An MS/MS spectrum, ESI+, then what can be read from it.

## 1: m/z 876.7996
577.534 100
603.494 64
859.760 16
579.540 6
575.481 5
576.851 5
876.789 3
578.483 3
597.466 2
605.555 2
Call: Composition C55H106NO6+; not identified further. This scan alone may not settle the call. Some main peaks are unassigned, so the spectrum may be mixed. Retention time: 29.8 min.

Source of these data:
Instrument: LTQ Velos ETD
Study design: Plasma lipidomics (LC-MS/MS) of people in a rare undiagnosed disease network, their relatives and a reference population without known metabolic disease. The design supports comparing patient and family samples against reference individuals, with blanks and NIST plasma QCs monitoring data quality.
Run type: pooled QC
Method: LC-MS/MS lipidomics positive mode
Data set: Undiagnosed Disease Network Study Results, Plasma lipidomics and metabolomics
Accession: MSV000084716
